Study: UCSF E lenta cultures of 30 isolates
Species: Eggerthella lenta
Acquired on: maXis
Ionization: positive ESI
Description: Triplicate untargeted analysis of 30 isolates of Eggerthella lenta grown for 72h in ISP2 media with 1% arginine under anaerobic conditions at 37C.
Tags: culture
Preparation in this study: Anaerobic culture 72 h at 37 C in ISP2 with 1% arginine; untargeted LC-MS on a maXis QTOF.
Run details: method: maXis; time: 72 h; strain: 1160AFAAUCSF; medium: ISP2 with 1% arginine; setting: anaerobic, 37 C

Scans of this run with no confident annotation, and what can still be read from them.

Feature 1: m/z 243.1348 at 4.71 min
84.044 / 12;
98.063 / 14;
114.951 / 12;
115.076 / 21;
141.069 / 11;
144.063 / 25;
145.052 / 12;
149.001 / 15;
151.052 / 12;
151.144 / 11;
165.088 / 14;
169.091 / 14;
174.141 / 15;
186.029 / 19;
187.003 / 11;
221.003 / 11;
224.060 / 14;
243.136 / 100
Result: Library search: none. No formula scored well. Precursor loses C6H6 to 165.088. Low-mass fragments fit 115.076 C6H11O2+.

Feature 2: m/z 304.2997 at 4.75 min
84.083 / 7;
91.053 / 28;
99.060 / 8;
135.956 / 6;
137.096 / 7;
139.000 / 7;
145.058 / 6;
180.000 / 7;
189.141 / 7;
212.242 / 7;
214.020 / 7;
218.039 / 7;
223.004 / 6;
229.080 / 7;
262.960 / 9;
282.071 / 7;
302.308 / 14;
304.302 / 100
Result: Tentative composition C21H38N+.

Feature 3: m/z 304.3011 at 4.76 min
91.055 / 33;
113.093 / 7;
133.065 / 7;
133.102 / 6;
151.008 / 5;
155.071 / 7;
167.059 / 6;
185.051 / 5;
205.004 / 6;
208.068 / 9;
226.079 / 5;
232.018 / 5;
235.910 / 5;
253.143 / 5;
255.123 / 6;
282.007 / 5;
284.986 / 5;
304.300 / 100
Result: Tentative composition C21H38N+.

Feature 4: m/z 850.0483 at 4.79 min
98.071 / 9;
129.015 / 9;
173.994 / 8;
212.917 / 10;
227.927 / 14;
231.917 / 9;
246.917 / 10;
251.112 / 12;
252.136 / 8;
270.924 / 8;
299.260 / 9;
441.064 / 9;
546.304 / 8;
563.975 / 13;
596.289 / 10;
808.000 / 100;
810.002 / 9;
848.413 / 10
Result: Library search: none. No formula scored well. Precursor loses C3H6 to 808.000. Low-mass fragments fit 98.071 C4H8N3+.

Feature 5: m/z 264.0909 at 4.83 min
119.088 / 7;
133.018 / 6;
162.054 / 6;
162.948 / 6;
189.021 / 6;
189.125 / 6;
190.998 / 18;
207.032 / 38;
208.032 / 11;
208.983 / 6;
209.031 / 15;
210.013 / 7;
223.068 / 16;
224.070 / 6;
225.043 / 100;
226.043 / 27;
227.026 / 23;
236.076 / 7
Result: Reads as siloxane background ion.

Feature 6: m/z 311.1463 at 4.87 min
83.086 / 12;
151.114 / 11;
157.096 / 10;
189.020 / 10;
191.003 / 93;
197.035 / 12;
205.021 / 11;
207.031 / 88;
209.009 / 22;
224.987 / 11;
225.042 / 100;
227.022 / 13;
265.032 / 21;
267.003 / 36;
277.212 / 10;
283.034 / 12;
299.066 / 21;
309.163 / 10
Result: Reads as siloxane background ion. A better scan would help confirm this.

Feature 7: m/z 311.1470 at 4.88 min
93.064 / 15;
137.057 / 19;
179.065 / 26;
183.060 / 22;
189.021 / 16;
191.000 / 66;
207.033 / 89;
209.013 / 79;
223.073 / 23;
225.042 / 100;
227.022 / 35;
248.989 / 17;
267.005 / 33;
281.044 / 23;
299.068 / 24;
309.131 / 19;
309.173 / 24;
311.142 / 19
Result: Reads as siloxane background ion. A better scan would help confirm this.

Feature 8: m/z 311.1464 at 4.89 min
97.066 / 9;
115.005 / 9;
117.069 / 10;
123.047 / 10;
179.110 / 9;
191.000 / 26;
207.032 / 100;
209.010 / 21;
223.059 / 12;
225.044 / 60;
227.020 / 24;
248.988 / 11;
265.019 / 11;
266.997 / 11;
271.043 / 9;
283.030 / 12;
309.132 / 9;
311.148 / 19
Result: Reads as siloxane background ion. A better scan would help confirm this.

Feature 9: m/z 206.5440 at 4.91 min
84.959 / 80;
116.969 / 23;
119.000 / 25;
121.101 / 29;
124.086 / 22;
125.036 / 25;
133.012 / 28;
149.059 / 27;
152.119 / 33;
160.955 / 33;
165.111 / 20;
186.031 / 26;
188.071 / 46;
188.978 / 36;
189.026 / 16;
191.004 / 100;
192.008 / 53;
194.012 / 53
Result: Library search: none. No formula scored well.

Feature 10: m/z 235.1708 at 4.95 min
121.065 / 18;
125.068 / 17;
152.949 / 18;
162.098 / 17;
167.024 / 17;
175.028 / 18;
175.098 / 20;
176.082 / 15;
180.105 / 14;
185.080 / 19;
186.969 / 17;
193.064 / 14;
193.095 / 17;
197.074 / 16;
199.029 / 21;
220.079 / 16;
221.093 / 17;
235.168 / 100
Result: Ion formula C15H23O2+; adduct and structure open. A better scan would help confirm this. Some main peaks are unassigned, so the spectrum may be mixed.

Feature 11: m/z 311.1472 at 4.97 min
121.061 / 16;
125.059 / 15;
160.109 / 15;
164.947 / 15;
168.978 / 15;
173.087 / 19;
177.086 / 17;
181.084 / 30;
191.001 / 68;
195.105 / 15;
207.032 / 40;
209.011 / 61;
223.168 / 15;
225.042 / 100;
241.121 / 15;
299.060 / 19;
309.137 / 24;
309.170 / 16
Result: Reads as siloxane background ion. A better scan would help confirm this.

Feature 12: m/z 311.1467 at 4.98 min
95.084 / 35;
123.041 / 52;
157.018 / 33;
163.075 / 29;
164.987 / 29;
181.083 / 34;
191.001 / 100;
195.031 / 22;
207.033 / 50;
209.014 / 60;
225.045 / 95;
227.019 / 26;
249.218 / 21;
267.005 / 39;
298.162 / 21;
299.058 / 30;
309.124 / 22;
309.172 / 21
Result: Reads as siloxane background ion. A better scan would help confirm this.

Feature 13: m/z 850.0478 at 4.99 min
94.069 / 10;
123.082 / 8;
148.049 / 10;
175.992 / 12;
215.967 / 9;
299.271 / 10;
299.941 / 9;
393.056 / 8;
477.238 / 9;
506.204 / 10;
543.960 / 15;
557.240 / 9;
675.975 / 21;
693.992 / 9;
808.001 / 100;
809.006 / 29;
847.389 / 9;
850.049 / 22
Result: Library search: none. No formula scored well. Precursor loses C3H6 to 808.001. Low-mass fragments fit 123.082 C8H11O+.

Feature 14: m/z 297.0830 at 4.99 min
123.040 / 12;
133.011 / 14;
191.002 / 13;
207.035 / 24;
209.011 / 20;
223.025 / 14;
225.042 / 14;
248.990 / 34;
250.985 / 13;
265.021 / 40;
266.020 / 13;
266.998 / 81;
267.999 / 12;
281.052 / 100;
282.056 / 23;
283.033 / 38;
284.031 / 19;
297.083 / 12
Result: Reads as siloxane background ion. A better scan would help confirm this.

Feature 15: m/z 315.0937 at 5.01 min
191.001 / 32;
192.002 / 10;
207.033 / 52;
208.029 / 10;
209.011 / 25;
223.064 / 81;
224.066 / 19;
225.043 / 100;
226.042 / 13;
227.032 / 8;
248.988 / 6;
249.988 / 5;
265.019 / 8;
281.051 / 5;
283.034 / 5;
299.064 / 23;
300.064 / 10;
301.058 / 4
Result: Reads as siloxane background ion.

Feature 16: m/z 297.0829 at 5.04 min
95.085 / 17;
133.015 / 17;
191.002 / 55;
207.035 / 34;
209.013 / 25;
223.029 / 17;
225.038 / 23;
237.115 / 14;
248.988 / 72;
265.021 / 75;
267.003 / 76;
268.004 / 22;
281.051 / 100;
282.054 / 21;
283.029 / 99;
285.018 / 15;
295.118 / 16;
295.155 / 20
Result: Reads as siloxane background ion. A better scan would help confirm this.

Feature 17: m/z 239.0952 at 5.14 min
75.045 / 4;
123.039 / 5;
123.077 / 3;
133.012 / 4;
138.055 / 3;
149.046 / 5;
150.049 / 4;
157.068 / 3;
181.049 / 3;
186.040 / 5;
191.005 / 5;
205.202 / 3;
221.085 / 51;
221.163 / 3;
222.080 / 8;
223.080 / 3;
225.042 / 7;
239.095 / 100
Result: Reads as siloxane background ion. A better scan would help confirm this.

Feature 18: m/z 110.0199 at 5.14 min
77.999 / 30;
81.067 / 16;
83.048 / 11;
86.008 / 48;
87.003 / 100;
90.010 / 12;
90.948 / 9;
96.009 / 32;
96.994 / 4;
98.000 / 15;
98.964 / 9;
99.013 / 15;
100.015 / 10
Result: Reads as magnesium adduct ion (MgC2H7O2Na+). A better scan would help confirm this.

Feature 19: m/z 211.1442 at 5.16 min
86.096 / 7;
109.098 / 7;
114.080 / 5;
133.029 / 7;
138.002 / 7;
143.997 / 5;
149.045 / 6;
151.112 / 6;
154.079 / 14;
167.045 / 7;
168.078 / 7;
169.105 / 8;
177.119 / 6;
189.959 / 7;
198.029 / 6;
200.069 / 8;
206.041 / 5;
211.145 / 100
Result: Tentative composition C11H19N2O2+.

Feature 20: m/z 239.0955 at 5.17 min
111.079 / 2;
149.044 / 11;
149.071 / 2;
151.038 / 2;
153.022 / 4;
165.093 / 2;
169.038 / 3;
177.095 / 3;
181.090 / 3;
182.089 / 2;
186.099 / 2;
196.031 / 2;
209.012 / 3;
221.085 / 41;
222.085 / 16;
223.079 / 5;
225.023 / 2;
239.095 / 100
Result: Reads as siloxane background ion. A better scan would help confirm this.

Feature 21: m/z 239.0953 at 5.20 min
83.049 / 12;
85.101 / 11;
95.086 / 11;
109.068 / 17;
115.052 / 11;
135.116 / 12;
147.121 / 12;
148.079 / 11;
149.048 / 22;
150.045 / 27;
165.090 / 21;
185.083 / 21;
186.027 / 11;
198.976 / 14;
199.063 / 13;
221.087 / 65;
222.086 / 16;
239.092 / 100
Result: Reads as siloxane background ion. A better scan would help confirm this.

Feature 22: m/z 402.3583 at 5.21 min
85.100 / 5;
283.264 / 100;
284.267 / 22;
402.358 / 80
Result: Tentative composition C23H48NO4+.
Peak assignments: 283.264: C18H35O2+; 402.358: C23H48NO4+ (precursor)

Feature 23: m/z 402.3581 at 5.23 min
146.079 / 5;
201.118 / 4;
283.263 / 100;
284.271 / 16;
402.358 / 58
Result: Tentative composition C23H48NO4+. A better scan would help confirm this.
Peak assignments: 283.263: C18H35O2+; 402.358: C23H48NO4+ (precursor)

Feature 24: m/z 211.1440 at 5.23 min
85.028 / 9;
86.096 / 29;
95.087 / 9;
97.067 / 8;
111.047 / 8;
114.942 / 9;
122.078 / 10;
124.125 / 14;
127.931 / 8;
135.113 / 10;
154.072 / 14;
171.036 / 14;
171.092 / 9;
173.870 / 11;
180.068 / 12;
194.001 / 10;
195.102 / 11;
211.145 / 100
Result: Tentative composition C11H19N2O2+.

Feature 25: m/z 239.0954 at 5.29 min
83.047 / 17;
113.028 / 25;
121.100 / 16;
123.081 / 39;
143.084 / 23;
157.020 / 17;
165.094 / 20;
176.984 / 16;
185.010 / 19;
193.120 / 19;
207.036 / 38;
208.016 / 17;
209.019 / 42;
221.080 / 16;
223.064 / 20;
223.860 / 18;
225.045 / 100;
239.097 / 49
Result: Reads as siloxane background ion. A better scan would help confirm this.
